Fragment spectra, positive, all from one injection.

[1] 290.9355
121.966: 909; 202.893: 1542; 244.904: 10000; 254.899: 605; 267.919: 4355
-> Reads as inorganic or metal-containing ion. Confidence 0.80. Observed at 6.9 min.

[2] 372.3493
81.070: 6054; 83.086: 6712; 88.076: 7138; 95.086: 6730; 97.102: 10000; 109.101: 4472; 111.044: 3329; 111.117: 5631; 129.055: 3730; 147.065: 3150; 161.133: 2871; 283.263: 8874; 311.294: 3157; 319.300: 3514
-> Low-mass fragments fit 161.133 C12H17+, 129.055 C6H9O3+, 111.117 C8H15+, 111.044 C6H7O2+, 109.101 C8H13+, 97.102 C7H13+, 95.086 C7H11+, 88.076 C4H10NO+, 83.086 C6H11+, 81.070 C6H9+. Observed at 5.9 min.

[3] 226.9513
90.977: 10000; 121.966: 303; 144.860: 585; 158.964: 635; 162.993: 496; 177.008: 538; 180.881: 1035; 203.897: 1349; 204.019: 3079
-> Likely salt cluster ion: C3H3O6Na4+. Confidence 0.96. Observed at 7.6 min.

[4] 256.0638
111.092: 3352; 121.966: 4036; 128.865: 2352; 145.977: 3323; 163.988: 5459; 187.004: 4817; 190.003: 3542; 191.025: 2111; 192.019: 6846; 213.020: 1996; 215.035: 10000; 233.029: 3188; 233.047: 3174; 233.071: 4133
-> Unknown. Observed at 7.6 min.

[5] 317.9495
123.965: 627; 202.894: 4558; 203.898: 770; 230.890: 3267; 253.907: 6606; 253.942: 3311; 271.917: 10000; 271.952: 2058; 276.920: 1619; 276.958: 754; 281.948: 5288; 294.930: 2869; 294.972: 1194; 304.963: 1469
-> Reads as inorganic or metal-containing ion. Confidence 0.80. Observed at 7.7 min.

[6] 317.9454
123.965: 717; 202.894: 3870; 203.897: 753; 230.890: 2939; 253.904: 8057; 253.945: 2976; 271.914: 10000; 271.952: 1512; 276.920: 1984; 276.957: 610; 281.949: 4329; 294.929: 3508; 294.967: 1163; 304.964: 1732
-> Reads as inorganic or metal-containing ion. Confidence 0.80. Observed at 7.7 min.

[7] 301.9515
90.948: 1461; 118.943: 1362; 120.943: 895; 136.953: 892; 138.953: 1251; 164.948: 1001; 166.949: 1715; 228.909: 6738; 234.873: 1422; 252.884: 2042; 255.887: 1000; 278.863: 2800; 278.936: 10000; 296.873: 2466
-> Reads as inorganic or metal-containing ion. Confidence 0.65. Observed at 8.1 min.

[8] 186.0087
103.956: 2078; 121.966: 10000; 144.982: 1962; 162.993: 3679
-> Reads as inorganic or metal-containing ion. Confidence 0.80. Observed at 7.1 min.

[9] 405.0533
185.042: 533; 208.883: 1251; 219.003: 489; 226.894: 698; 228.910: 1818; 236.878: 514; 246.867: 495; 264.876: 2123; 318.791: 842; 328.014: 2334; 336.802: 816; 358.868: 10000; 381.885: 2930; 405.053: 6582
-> Reads as inorganic or metal-containing ion. Confidence 0.65. Observed at 8.1 min.

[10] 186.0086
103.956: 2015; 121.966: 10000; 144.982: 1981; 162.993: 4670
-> Reads as inorganic or metal-containing ion. Confidence 0.80. Observed at 5.7 min.

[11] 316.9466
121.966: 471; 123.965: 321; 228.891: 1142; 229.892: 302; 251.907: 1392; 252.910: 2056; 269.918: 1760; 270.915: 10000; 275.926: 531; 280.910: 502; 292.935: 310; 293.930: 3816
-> Reads as inorganic or metal-containing ion. Confidence 0.80. Observed at 7.6 min.

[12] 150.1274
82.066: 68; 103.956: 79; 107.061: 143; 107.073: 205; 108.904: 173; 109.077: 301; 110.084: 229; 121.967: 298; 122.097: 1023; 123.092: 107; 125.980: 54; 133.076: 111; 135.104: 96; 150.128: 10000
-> Composition C10H16N+; not identified further. Observed at 7.9 min.

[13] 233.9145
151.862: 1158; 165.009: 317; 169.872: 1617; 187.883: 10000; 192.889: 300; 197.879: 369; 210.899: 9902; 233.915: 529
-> Reads as inorganic or metal-containing ion. Confidence 0.80. Observed at 7.3 min.

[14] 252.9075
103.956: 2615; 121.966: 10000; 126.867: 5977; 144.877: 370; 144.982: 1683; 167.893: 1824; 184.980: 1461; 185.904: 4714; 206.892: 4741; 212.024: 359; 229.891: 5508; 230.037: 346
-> Reads as inorganic or metal-containing ion. Confidence 0.80. Observed at 7.8 min.

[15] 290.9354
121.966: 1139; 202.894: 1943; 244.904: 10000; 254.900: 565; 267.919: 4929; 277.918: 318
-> Reads as inorganic or metal-containing ion. Confidence 0.80. Observed at 7.8 min.

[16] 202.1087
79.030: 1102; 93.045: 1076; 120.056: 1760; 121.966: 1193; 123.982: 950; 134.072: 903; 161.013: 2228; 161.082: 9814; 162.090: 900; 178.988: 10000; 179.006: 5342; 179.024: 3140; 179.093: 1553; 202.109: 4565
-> Tentative composition C10H12N5+. Much of the strong signal is not assigned to this ion. Observed at 6.8 min.

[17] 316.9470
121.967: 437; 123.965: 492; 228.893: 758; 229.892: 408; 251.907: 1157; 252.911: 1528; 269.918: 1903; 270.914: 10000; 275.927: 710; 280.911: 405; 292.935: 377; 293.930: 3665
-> Reads as inorganic or metal-containing ion. Confidence 0.80. Observed at 6.8 min.

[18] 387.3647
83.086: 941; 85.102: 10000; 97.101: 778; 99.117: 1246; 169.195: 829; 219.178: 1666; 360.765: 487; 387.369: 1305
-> Low-mass fragments fit 99.117 C7H15+, 97.101 C7H13+, 85.102 C6H13+, 83.086 C6H11+. Observed at 6.9 min.

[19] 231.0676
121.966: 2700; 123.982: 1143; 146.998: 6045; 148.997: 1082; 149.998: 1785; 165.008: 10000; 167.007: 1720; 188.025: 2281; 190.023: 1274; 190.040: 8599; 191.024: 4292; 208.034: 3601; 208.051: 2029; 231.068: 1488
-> Likely iron adduct ion: FeC7H17N3O2+. Confidence 0.83. Observed at 7.7 min.

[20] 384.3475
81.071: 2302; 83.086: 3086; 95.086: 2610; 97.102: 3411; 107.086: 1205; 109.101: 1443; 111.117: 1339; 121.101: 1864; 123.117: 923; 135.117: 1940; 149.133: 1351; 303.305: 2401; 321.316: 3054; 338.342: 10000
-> Composition C23H46NO3+; not identified further. Confidence 1.00. Observed at 6.8 min.
Peak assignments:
321.316 C22H41O+ (CH5NO2 lost)
149.133 C11H17+
135.117 C10H15+
123.117 C9H15+
121.101 C9H13+
111.117 C8H15+
109.101 C8H13+
107.086 C8H11+
97.102 C7H13+
95.086 C7H11+
83.086 C6H11+
81.071 C6H9+

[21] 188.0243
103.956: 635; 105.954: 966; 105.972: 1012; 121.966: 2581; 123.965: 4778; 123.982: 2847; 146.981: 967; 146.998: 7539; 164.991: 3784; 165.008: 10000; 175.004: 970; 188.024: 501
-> Likely iron adduct ion: FeC5H12N2O2+. Confidence 0.81. Observed at 7.8 min.

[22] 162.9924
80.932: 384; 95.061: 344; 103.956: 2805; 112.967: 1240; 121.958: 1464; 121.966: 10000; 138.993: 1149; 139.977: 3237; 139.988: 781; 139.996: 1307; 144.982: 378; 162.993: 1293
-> Reads as inorganic or metal-containing ion. Confidence 0.80. Observed at 8.0 min.

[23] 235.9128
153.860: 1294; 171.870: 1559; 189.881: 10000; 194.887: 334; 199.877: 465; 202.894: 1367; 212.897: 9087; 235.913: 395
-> Reads as inorganic or metal-containing ion. Confidence 0.80. Observed at 7.0 min.

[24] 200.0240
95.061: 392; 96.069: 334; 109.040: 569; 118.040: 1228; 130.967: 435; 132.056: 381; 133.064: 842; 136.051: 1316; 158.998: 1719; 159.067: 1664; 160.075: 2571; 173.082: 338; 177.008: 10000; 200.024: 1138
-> Likely iron adduct ion: FeC6H12N2O2+. Confidence 0.57. Observed at 6.8 min.

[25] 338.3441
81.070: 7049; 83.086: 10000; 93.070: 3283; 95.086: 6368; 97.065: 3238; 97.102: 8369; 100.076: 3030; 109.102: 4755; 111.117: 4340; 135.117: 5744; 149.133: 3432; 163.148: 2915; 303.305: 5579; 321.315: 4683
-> Low-mass fragments fit 135.117 C10H15+, 111.117 C8H15+, 109.102 C8H13+, 100.076 C5H10NO+, 97.102 C7H13+, 97.065 C6H9O+, 95.086 C7H11+, 93.070 C7H9+, 83.086 C6H11+, 81.070 C6H9+. Observed at 5.6 min.

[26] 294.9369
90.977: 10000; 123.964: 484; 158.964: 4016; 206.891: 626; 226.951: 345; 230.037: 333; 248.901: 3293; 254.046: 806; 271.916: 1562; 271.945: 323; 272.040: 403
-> Reads as inorganic or metal-containing ion. Confidence 0.65. Observed at 7.6 min.

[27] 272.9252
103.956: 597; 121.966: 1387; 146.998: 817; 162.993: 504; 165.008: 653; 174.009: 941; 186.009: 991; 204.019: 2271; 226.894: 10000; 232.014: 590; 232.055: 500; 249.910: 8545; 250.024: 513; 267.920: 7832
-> Reads as inorganic or metal-containing ion. Confidence 0.65. Observed at 6.9 min.

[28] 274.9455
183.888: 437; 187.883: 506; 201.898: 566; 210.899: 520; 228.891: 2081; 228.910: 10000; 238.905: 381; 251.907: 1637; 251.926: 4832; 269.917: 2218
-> Reads as inorganic or metal-containing ion. Confidence 0.80. Observed at 7.0 min.

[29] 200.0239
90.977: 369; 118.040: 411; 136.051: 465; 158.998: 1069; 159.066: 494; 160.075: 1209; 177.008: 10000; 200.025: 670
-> Likely iron adduct ion: FeC6H12N2O2+. Confidence 0.57. Observed at 7.8 min.

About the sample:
Instrument: Q Exactive
Run type: blank
Title: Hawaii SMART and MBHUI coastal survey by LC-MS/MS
